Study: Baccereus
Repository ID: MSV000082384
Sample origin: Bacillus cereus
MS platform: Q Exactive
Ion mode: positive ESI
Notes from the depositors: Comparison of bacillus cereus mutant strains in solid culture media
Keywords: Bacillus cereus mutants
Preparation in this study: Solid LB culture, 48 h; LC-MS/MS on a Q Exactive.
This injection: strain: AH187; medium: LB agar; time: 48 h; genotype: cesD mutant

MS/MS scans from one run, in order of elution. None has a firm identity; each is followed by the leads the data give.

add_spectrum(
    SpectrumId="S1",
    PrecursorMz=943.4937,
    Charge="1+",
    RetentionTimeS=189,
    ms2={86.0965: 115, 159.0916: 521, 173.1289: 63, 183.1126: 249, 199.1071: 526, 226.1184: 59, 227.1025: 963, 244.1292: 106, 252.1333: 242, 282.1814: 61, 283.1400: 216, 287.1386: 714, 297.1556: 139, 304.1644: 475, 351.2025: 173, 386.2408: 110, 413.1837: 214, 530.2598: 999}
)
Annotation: C44H67N10O13+; most likely C44H66N10O13 as [M+H]+. No structure assigned. (p = 0.81).
Peak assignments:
- m/z 304.1644 C16H22N3O3+
- m/z 287.1386 C16H19N2O3+
- m/z 282.1814 C14H24N3O3+
- m/z 252.1333 C12H18N3O3+
- m/z 226.1184 C10H16N3O3+
- m/z 199.1071 C9H15N2O3+
- m/z 183.1126 C9H15N2O2+
- m/z 173.1289 C8H17N2O2+
- m/z 159.0916 C10H11N2+
- m/z 86.0965 C5H12N+

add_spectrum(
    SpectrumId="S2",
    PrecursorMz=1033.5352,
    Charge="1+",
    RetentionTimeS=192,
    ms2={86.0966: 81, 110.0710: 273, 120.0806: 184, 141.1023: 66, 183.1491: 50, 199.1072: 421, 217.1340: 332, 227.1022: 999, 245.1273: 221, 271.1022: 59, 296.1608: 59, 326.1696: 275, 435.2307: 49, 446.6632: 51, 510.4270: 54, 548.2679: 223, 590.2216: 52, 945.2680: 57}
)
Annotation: By mass alone: 141.1023 C7H13N2O+, 120.0806 C8H10N+, 110.0710 C5H8N3+, 86.0966 C5H12N+. Possible markers: 120.0806 (phenylalanine immonium), 110.0710 (histidine immonium). Formula: undetermined. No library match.

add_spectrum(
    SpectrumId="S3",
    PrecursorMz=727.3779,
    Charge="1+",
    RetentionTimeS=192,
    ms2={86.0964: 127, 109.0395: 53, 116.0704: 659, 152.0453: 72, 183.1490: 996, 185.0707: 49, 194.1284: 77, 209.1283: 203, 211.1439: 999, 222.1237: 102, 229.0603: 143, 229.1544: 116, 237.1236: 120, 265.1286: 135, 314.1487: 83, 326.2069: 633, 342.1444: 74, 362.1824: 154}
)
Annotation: By mass alone: 116.0704 C5H10NO2+, 109.0395 C5H5N2O+, 86.0964 C5H12N+. Formula: undetermined. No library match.

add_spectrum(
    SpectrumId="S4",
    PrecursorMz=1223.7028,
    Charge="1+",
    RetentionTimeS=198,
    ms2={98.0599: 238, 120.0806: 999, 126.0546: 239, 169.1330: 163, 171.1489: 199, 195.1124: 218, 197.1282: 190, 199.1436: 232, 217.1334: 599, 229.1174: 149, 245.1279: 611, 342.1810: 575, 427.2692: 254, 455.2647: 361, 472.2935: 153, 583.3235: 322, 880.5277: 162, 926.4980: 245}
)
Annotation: Ion formula probably C60H95N12O15+. (p = 0.55).
Peak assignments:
- m/z 342.1810 C19H24N3O3+
- m/z 245.1279 C14H17N2O2+
- m/z 229.1174 C10H17N2O4+
- m/z 217.1334 C13H17N2O+
- m/z 199.1436 C10H19N2O2+
- m/z 197.1282 C10H17N2O2+
- m/z 195.1124 C10H15N2O2+
- m/z 171.1489 C9H19N2O+
- m/z 169.1330 C9H17N2O+
- m/z 126.0546 C6H8NO2+
- m/z 120.0806 C8H10N+
- m/z 98.0599 C5H8NO+

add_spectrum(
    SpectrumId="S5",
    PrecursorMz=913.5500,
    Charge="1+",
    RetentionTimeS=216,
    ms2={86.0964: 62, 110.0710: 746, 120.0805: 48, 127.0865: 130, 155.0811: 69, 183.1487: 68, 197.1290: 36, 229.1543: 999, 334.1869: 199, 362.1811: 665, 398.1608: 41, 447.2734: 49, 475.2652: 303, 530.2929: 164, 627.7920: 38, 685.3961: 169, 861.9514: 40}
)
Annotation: By mass alone: 110.0710 C5H8N3+, 86.0964 C5H12N+. Possible markers: 110.0710 (histidine immonium). Formula: undetermined. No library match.

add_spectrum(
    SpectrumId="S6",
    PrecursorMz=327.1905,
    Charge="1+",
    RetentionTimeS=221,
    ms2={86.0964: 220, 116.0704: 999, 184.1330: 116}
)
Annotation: C16H27N2O5+; most likely C16H26N2O5 as [M+H]+. No structure assigned. (p = 0.99).
Peak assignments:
- m/z 184.1330 C10H18NO2+
- m/z 116.0704 C5H10NO2+
- m/z 86.0964 C5H12N+

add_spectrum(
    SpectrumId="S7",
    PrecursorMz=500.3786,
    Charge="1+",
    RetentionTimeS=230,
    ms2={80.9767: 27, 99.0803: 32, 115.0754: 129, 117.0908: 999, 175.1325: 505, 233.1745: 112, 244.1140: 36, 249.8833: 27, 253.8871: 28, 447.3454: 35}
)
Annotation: Likely PPG (8), CC(O)COC(C)COC(C)COC(C)COC(C)COC(C)COC(C)COC(C)CO (C24H50O9, [M+NH4]+). (p = 0.76).
Peak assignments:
- m/z 233.1745 C12H25O4+
- m/z 175.1325 C9H19O3+
- m/z 117.0908 C6H13O2+
- m/z 115.0754 C6H11O2+
Candidates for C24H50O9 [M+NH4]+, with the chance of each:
- PPG (8), CC(O)COC(C)COC(C)COC(C)COC(C)COC(C)COC(C)COC(C)CO 0.76
- OCCCOCCCOCCCOCCCOCCCOCCCOCCCOCCCO 0.05
- CC(O)COC(C)COC(C)COC(C)COCC(C)OCC(C)OCC(C)OCC(C)O 0.04
- none of these 0.15

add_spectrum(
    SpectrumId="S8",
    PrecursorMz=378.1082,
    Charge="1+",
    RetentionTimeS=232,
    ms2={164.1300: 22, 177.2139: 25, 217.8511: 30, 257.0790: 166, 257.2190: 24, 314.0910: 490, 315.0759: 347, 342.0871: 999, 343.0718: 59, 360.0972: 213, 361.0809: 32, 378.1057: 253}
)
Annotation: Ion formula probably C20H16N3O5+. (p = 0.69).
Peak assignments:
- m/z 378.1057 C20H16N3O5+ precursor
- m/z 360.0972 C20H14N3O4+ loss of H2O
- m/z 343.0718 C20H11N2O4+ loss of H2O + NH3
- m/z 342.0871 C20H12N3O3+ loss of 2 H2O
- m/z 315.0759 C19H11N2O3+ loss of CH5NO2
- m/z 314.0910 C19H12N3O2+ loss of CH2O2 + H2O
Candidates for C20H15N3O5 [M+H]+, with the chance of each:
- O=C1NC(C(O)c2c[nH]c3ccc(O)cc23)c2c(O)ccc3[nH]cc(c23)C1=O (in silico) 0.08
- Nc1cc2c(c(N)c1N)C(=O)OC21c2ccc(O)cc2Oc2cc(O)ccc21 0.05
- none of these 0.87

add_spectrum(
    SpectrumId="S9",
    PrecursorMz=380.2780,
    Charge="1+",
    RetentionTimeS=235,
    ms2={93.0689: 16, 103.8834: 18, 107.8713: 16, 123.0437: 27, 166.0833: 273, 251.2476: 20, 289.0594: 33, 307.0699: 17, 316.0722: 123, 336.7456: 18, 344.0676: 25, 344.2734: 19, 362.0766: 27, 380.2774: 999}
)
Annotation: C20H39NNaO4+; most likely C20H39NO4 as [M+Na]+. No structure assigned. This ion alone may not settle the call. (p = 0.85).
Peak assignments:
- m/z 380.2774 C20H39NNaO4+ precursor
- m/z 166.0833 C7H13NNaO2+
- m/z 123.0437 C7H7O2+
- m/z 93.0689 C7H9+

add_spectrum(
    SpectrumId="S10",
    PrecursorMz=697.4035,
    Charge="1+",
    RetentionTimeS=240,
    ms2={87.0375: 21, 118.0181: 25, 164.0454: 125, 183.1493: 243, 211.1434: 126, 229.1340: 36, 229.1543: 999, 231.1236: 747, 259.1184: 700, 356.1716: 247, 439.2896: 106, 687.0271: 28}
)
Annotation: Ion formula probably C35H53N8O7+. (p = 0.53).
Peak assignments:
- m/z 229.1543 C11H21N2O3+
- m/z 211.1434 C11H19N2O2+
- m/z 183.1493 C10H19N2O+
- m/z 164.0454 C7H6N3O2+

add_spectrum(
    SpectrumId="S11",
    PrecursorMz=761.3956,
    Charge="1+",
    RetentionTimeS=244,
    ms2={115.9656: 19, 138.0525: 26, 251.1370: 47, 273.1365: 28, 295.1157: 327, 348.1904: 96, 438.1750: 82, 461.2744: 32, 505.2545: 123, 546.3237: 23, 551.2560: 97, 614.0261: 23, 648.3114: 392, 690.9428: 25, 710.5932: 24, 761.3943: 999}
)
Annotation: C37H54N8NaO8+; most likely C37H54N8O8 as [M+Na]+. No structure assigned. This ion alone may not settle the call. (p = 0.78).
Peak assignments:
- m/z 761.3943 C37H54N8NaO8+ precursor
- m/z 273.1365 C17H18N2Na+

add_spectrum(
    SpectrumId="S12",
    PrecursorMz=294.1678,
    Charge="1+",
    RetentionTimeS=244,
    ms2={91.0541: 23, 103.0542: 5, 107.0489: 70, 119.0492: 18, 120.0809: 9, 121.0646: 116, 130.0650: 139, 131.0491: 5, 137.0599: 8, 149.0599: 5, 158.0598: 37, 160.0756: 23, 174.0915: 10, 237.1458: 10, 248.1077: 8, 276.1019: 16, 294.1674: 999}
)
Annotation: A weak lead: FA 12:1;O amide of glycine, C14H25NO4, [M+Na]+. This ion alone may not settle the call. (p = 0.60).
Peak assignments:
- m/z 294.1674 C14H25NNaO4+ precursor
- m/z 237.1458 C12H22NaO3+ loss of C2H3NO
- m/z 174.0915 C11H12NO+
- m/z 160.0756 C10H10NO+
- m/z 137.0599 C8H9O2+
- m/z 130.0650 C9H8N+
- m/z 121.0646 C8H9O+
- m/z 120.0809 C8H10N+
- m/z 119.0492 C8H7O+
- m/z 107.0489 C7H7O+
- m/z 91.0541 C7H7+

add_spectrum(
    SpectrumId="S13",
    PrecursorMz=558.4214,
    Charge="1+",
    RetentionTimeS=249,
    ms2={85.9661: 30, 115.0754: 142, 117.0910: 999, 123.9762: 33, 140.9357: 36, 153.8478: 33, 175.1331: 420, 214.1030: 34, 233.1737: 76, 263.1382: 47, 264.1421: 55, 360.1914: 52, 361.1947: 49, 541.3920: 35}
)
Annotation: [M+NH4]+ of C27H56O10; best candidate, uncertain: PPG (9), CC(O)COC(C)COC(C)COC(C)COC(C)COC(C)COC(C)COC(C)COC(C)CO. (p = 0.65).
Peak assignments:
- m/z 233.1737 C12H25O4+
- m/z 175.1331 C9H19O3+
- m/z 117.0910 C6H13O2+
- m/z 115.0754 C6H11O2+
Candidates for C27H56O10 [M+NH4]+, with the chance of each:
- PPG (9), CC(O)COC(C)COC(C)COC(C)COC(C)COC(C)COC(C)COC(C)COC(C)CO 0.65
- none of these 0.35

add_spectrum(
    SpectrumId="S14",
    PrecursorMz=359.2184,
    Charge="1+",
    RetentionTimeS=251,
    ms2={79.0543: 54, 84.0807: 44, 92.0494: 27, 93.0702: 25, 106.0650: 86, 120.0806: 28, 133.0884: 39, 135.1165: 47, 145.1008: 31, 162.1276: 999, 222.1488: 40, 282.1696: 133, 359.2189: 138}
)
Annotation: By mass alone: 162.1276 C11H16N+, 106.0650 C7H8N+, 79.0543 C6H7+. Ranked ion formulas (unconfirmed): C17H31N2O6+ 0.36. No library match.

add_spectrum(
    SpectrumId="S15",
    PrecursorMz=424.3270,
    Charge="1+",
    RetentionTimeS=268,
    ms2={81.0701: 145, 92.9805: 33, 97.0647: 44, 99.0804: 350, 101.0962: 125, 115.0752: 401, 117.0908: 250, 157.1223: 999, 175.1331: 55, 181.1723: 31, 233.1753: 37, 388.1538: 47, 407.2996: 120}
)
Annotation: [M+NH4]+ of C21H42O7; best candidate, uncertain: C=CCOCC(C)OCC(C)OCC(C)OCC(C)OCC(C)OCC(C)O. (p = 0.63).
Peak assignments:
- m/z 407.2996 C21H43O7+ loss of NH3
- m/z 175.1331 C9H19O3+
- m/z 157.1223 C9H17O2+
- m/z 117.0908 C6H13O2+
- m/z 115.0752 C6H11O2+
- m/z 101.0962 C6H13O+
- m/z 99.0804 C6H11O+
- m/z 97.0647 C6H9O+
- m/z 81.0701 C6H9+
Candidates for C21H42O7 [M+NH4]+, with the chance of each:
- C=CCOCC(C)OCC(C)OCC(C)OCC(C)OCC(C)OCC(C)O 0.63
- none of these 0.37

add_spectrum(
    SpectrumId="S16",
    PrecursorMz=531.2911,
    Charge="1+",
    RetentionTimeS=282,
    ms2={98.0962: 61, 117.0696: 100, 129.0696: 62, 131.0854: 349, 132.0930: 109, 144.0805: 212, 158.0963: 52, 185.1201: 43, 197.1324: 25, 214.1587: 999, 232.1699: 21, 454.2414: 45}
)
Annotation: By mass alone: 158.0963 C11H12N+, 144.0805 C10H10N+, 131.0854 C10H11+, 129.0696 C10H9+, 117.0696 C9H9+, 98.0962 C6H12N+. Ranked ion formulas (unconfirmed): C25H43N2O10+ 0.23. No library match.

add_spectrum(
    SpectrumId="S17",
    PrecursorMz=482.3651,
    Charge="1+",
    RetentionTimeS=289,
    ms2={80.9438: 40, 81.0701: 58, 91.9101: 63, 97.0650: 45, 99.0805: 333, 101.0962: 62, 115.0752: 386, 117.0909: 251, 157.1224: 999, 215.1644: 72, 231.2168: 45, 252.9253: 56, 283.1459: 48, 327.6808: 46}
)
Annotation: C24H52NO8+; most likely C24H48O8 as [M+NH4]+. No structure assigned. (p = 0.85).
Peak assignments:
- m/z 215.1644 C12H23O3+
- m/z 157.1224 C9H17O2+
- m/z 117.0909 C6H13O2+
- m/z 115.0752 C6H11O2+
- m/z 101.0962 C6H13O+
- m/z 99.0805 C6H11O+
- m/z 97.0650 C6H9O+
- m/z 81.0701 C6H9+
Candidates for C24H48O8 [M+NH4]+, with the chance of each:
- C=CCOCC(C)OCC(C)OCC(C)OCC(C)OCC(C)OCC(C)OCC(C)O (in silico) 0.18
- C=CCOC(C)COC(C)COC(C)COC(C)COC(C)COC(C)COC(C)CO (in silico) 0.03
- none of these 0.79

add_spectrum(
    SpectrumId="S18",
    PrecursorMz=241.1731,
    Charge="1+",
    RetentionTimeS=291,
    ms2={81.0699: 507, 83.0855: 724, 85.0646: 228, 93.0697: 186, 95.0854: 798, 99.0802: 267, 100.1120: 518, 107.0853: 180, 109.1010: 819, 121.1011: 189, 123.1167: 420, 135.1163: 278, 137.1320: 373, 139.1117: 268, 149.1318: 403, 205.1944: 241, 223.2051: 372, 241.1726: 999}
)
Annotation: Ion formula probably C13H25N2S+. (p = 0.57).
Peak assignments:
- m/z 241.1726 C13H25N2S+ precursor
- m/z 149.1318 C11H17+ loss of C2H8N2S
- m/z 137.1320 C10H17+
- m/z 135.1163 C10H15+
- m/z 123.1167 C9H15+
- m/z 121.1011 C9H13+
- m/z 109.1010 C8H13+
- m/z 107.0853 C8H11+
- m/z 100.1120 C6H14N+
- m/z 95.0854 C7H11+
- m/z 93.0697 C7H9+
- m/z 83.0855 C6H11+
- m/z 81.0699 C6H9+

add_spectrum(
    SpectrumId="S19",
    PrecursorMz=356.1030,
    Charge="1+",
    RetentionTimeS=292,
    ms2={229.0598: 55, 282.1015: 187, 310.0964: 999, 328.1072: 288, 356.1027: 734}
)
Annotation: Likely Pityriacitrin B, O=C(O)c1cc2c([nH]c3ccccc32)c(C(=O)c2c[nH]c3ccccc23)n1 (C21H13N3O3, [M+H]+). (p = 0.74).
Peak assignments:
- m/z 356.1027 C21H14N3O3+ precursor
- m/z 328.1072 C20H14N3O2+ loss of CO
- m/z 310.0964 C20H12N3O+ loss of CH2O2
- m/z 282.1015 C19H12N3+ loss of C2H2O3
- m/z 229.0598 C12H9N2O3+
Candidates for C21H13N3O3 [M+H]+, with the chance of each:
- Pityriacitrin B, O=C(O)c1cc2c([nH]c3ccccc32)c(C(=O)c2c[nH]c3ccccc23)n1 0.74
- none of these 0.26

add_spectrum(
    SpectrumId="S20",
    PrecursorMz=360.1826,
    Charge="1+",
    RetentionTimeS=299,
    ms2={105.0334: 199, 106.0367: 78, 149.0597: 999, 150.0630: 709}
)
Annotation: Ion formula probably C20H26NO5+. (p = 0.53).
Peak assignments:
- m/z 149.0597 C9H9O2+
- m/z 105.0334 C7H5O+

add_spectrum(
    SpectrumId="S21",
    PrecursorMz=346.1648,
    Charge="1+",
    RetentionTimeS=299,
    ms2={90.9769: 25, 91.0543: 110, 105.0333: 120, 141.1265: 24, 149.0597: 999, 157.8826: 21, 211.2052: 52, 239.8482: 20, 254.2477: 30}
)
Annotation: C19H24NO5+; most likely C19H20O5 as [M+NH4]+. No structure assigned. (p = 0.82).
Peak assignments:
- m/z 149.0597 C9H9O2+
- m/z 105.0333 C7H5O+
- m/z 91.0543 C7H7+

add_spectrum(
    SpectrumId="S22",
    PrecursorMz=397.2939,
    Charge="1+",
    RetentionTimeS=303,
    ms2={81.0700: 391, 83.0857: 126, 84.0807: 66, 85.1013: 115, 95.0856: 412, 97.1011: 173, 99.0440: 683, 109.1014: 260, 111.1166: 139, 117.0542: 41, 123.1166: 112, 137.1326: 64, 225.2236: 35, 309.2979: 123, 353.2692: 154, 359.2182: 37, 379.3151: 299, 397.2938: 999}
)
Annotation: Ion formula probably C23H41O5+. (p = 0.72).
Peak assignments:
- m/z 397.2938 C23H41O5+ precursor
- m/z 353.2692 C21H37O4+ loss of C2H4O
- m/z 137.1326 C10H17+
- m/z 123.1166 C9H15+
- m/z 117.0542 C5H9O3+
- m/z 111.1166 C8H15+
- m/z 109.1014 C8H13+
- m/z 99.0440 C5H7O2+
- m/z 97.1011 C7H13+
- m/z 95.0856 C7H11+
- m/z 85.1013 C6H13+
- m/z 83.0857 C6H11+
- m/z 81.0700 C6H9+

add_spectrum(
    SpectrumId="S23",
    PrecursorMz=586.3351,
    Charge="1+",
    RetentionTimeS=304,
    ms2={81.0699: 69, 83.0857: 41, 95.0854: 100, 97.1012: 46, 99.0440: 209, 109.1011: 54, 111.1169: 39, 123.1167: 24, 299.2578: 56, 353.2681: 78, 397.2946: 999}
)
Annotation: Ion formula probably C26H53NO11P+.
Peak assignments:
- m/z 397.2946 C23H41O5+
- m/z 353.2681 C21H37O4+
- m/z 299.2578 C18H35O3+
- m/z 109.1011 C8H13+
- m/z 99.0440 C5H7O2+
- m/z 97.1012 C7H13+
- m/z 95.0854 C7H11+
- m/z 83.0857 C6H11+
- m/z 81.0699 C6H9+

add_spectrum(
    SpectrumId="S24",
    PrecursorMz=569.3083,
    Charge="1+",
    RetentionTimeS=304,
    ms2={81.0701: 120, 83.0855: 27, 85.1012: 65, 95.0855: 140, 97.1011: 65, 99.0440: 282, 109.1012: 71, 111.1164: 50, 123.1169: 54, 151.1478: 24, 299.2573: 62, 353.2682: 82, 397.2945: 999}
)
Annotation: Ion formula probably C26H50O11P+.
Peak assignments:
- m/z 397.2945 C23H41O5+
- m/z 353.2682 C21H37O4+
- m/z 299.2573 C18H35O3+
- m/z 123.1169 C9H15+
- m/z 111.1164 C8H15+
- m/z 109.1012 C8H13+
- m/z 99.0440 C5H7O2+
- m/z 97.1011 C7H13+
- m/z 95.0855 C7H11+
- m/z 85.1012 C6H13+
- m/z 81.0701 C6H9+

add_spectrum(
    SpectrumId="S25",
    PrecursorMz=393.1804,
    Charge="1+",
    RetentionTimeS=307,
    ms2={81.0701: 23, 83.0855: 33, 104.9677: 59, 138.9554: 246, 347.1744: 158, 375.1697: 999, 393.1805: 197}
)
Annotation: Mass differences fit H2O to 375.1697, CH2O2 to 347.1744. Formula: undetermined. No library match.
